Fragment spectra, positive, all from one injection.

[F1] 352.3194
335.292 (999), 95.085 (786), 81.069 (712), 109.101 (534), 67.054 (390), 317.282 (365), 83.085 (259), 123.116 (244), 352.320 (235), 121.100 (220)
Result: Tentatively the lipid FA 22:3 (C22H38O2, [M+NH4]+). Confidence 0.50. Retention time: 9.4 min.
Peak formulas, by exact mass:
67.054 C5H7+
81.069 C6H9+
83.085 C6H11+
95.085 C7H11+
109.101 C8H13+
121.100 C9H13+
123.116 C9H15+
317.282 C22H37O+
335.292 C22H39O2+
352.320 C22H42NO2+ (precursor)

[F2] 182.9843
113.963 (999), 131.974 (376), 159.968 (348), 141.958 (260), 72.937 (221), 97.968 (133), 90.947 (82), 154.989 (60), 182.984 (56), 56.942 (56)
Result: Likely inorganic or metal-containing ion. Confidence 0.80. Retention time: 9.3 min.

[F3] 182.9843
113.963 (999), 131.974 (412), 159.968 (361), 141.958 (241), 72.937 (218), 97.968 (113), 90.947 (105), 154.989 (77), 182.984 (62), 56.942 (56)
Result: Likely inorganic or metal-containing ion. Confidence 0.80. Retention time: 9.5 min.

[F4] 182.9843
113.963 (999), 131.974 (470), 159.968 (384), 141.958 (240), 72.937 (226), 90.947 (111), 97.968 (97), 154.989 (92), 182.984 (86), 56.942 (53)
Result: Likely inorganic or metal-containing ion. Confidence 0.80. Retention time: 10.0 min.

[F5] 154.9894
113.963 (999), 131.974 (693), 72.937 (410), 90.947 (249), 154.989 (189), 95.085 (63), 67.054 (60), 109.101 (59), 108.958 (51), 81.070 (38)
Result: Likely inorganic or metal-containing ion. Confidence 0.80. Retention time: 9.2 min.

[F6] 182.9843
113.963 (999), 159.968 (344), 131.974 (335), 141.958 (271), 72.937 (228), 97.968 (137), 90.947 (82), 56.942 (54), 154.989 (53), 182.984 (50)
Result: Likely inorganic or metal-containing ion. Confidence 0.80. Retention time: 8.9 min.

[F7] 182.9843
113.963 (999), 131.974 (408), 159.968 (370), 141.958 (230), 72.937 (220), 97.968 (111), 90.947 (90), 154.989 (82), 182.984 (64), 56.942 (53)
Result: Likely inorganic or metal-containing ion. Confidence 0.80. Retention time: 9.7 min.

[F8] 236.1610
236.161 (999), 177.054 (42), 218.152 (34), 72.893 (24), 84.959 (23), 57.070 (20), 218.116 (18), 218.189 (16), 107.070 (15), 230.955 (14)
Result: Ion formula C12H23NNaO2+; adduct and structure open. Another ion of the same compound would help confirm this. Retention time: 8.9 min.

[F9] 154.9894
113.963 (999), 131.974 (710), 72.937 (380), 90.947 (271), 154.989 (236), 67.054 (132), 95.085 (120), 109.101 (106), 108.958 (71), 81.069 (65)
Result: Likely inorganic or metal-containing ion. Confidence 0.80. Retention time: 9.6 min.

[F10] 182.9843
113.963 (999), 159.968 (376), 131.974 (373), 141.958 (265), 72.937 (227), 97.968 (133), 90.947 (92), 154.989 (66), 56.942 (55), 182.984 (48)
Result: Likely inorganic or metal-containing ion. Confidence 0.80. Retention time: 9.2 min.

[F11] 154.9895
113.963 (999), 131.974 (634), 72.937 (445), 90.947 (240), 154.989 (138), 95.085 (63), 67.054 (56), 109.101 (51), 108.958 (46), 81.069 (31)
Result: Likely inorganic or metal-containing ion. Confidence 0.80. Retention time: 9.0 min.

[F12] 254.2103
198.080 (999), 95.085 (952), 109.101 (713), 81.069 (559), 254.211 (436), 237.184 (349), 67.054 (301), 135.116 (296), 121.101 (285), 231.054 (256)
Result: Ion formula C15H28NO2+; adduct and structure open. Confidence 1.00. Retention time: 8.8 min.
Peak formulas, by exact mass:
67.054 C5H7+
81.069 C6H9+
95.085 C7H11+
109.101 C8H13+
121.101 C9H13+
135.116 C10H15+
237.184 C15H25O2+
254.211 C15H28NO2+ (precursor)

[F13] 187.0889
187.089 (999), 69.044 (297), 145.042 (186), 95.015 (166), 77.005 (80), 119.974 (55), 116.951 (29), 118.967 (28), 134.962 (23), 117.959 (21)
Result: Neutral losses: C3H6 to 145.042. Low-mass fragments fit 69.044 C3H5N2+. No confident formula. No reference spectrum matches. Retention time: 9.8 min.

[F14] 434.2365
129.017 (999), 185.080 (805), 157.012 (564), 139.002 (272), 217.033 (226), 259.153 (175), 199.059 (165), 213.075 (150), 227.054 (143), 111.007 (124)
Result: Tentative composition C20H36NO9+. Confidence 0.51. Retention time: 9.9 min.
Peak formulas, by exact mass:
111.007 C5H3O3+
129.017 C5H5O4+
157.012 C6H5O5+
185.080 C9H13O4+
199.059 C9H11O5+
213.075 C10H13O5+
217.033 C8H9O7+
227.054 C10H11O6+
259.153 C13H23O5+

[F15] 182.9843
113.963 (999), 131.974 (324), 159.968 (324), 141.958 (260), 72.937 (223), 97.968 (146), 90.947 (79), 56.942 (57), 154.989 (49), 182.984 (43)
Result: Likely inorganic or metal-containing ion. Confidence 0.80. Retention time: 8.8 min.

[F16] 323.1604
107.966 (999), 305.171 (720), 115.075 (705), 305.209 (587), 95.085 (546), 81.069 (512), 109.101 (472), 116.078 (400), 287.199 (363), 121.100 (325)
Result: Low-mass fragments fit 121.100 C9H13+, 115.075 C6H11O2+, 109.101 C8H13+, 95.085 C7H11+, 81.069 C6H9+. No confident formula. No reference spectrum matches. Retention time: 8.9 min.

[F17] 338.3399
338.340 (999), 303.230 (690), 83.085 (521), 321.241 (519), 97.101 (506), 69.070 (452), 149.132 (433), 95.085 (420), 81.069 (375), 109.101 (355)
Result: Likely formula C22H43NO ([M+H]+, ion C22H44NO+). Confidence 1.00. Retention time: 9.7 min.
Peak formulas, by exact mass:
69.070 C5H9+
81.069 C6H9+
83.085 C6H11+
95.085 C7H11+
97.101 C7H13+
109.101 C8H13+
149.132 C11H17+
338.340 C22H44NO+ (precursor)

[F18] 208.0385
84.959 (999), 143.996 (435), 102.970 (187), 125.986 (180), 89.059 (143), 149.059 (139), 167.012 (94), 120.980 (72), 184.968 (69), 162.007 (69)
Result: Likely inorganic or metal-containing ion. A better scan would help confirm this. Confidence 0.78. Retention time: 8.9 min.

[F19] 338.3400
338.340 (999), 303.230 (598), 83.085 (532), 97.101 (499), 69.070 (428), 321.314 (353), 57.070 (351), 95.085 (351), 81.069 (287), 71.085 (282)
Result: Tentatively the lipid FA 22:1 amide (C22H43NO, [M+H]+). Confidence 0.57. Retention time: 9.9 min.
Peak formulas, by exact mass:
57.070 C4H9+
69.070 C5H9+
71.085 C5H11+
81.069 C6H9+
83.085 C6H11+
95.085 C7H11+
97.101 C7H13+
321.314 C22H41O+
338.340 C22H44NO+ (precursor)

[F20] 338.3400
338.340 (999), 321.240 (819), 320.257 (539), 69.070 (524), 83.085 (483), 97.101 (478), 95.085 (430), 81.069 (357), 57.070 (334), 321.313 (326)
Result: Likely formula C22H43NO ([M+H]+, ion C22H44NO+). Confidence 1.00. Retention time: 9.6 min.
Peak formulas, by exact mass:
57.070 C4H9+
69.070 C5H9+
81.069 C6H9+
83.085 C6H11+
95.085 C7H11+
97.101 C7H13+
321.313 C22H41O+
338.340 C22H44NO+ (precursor)

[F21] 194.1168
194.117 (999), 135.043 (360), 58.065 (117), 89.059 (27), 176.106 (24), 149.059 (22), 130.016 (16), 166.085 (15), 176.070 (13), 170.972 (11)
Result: Likely formula C11H16NO2 ([M]+, ion C11H16NO2+). Confidence 0.84. Retention time: 8.8 min.
Candidates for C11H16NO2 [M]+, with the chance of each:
(4-carboxyphenyl)methyl-trimethylazanium, C[N+](C)(C)Cc1ccc(C(=O)O)cc1, p=51%
(3-carboxyphenyl)methyl-trimethylazanium, C[N+](C)(C)Cc1cccc(C(=O)O)c1, p=6%
something else, p=43%
Peak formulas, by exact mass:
58.065 C3H8N+
135.043 C8H7O2+
149.059 C9H9O2+
166.085 C9H12NO2+
176.106 C11H14NO+
194.117 C11H16NO2+ (precursor)

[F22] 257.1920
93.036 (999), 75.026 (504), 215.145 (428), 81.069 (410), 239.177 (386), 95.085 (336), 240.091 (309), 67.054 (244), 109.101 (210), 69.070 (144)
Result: Probably not a sample metabolite as such: aluminium adduct ion, AlC13H28NO2+. Confidence 0.63. Retention time: 8.8 min.

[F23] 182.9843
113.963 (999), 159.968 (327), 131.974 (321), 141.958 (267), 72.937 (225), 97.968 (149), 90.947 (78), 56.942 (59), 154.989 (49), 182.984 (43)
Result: Likely inorganic or metal-containing ion. Confidence 0.80. Retention time: 9.0 min.

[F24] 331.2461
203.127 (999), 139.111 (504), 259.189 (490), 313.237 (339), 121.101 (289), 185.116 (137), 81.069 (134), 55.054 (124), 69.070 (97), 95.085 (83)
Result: [M+H]+ of C18H34O5; a weak lead is 1-O-hexyl 10-O-(2-hydroxyethyl) decanedioate, CCCCCCOC(=O)CCCCCCCCC(=O)OCCO or something close to it. Likely class: Fatty Acyls. Confidence 0.51. Retention time: 9.9 min.
Peak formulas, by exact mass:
55.054 C4H7+
69.070 C5H9+
81.069 C6H9+
95.085 C7H11+
121.101 C9H13+
139.111 C9H15O+
185.116 C10H17O3+
203.127 C10H19O4+
259.189 C14H27O4+
313.237 C18H33O4+

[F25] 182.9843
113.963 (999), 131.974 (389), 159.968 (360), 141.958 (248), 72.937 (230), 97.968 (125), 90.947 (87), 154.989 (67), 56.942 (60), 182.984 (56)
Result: Likely inorganic or metal-containing ion. Confidence 0.80. Retention time: 9.4 min.

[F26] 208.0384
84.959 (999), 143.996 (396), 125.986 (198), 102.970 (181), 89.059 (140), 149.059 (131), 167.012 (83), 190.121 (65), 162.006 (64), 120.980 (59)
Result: Likely inorganic or metal-containing ion. Confidence 0.80. Retention time: 9.0 min.

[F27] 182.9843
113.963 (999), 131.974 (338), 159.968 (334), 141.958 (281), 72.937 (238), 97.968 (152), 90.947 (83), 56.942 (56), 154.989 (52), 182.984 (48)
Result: Likely inorganic or metal-containing ion. Confidence 0.80. Retention time: 9.1 min.

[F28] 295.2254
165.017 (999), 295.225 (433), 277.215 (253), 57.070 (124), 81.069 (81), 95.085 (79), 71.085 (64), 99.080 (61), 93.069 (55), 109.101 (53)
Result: Ion formula C18H31O3+; adduct and structure open. Much of the strong signal is not assigned to this ion. Retention time: 9.4 min.

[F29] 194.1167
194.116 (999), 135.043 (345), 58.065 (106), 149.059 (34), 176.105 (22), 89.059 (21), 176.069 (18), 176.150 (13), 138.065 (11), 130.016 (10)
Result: Likely formula C11H16NO2 ([M]+, ion C11H16NO2+). Confidence 0.84. Retention time: 9.6 min.
Candidates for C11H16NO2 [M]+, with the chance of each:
(4-carboxyphenyl)methyl-trimethylazanium, C[N+](C)(C)Cc1ccc(C(=O)O)cc1, p=51%
(3-carboxyphenyl)methyl-trimethylazanium, C[N+](C)(C)Cc1cccc(C(=O)O)c1, p=6%
something else, p=43%
Peak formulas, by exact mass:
58.065 C3H8N+
135.043 C8H7O2+
149.059 C9H9O2+
176.105 C11H14NO+
194.116 C11H16NO2+ (precursor)

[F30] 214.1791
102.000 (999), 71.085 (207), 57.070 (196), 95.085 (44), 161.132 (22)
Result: Ion formula C12H24NO2+; adduct and structure open. Much of the strong signal is not assigned to this ion. Retention time: 8.8 min.

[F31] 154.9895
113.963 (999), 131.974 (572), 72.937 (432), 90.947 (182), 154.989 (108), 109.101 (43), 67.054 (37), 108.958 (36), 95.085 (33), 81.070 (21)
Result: Likely inorganic or metal-containing ion. Confidence 0.80. Retention time: 8.8 min.

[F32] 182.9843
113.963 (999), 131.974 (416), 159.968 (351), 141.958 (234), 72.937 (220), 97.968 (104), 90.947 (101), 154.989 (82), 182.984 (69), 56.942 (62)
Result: Likely inorganic or metal-containing ion. Confidence 0.80. Retention time: 9.8 min.

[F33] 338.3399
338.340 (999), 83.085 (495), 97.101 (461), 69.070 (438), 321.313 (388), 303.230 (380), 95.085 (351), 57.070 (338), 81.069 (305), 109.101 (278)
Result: Likely formula C22H43NO ([M+H]+, ion C22H44NO+). Likely class: Fatty Acyls. Confidence 0.94. Retention time: 9.8 min.
Peak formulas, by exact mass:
57.070 C4H9+
69.070 C5H9+
81.069 C6H9+
83.085 C6H11+
95.085 C7H11+
97.101 C7H13+
109.101 C8H13+
321.313 C22H41O+
338.340 C22H44NO+ (precursor)

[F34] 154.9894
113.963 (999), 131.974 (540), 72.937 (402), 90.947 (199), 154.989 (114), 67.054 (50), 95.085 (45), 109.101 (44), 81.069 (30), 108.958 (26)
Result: Likely inorganic or metal-containing ion. Confidence 0.80. Retention time: 9.1 min.

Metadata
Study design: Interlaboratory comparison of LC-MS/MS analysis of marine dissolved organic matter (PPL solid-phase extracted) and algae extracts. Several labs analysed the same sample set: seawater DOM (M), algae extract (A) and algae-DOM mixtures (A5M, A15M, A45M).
Run type: blank
Method: laboratory 30
Title: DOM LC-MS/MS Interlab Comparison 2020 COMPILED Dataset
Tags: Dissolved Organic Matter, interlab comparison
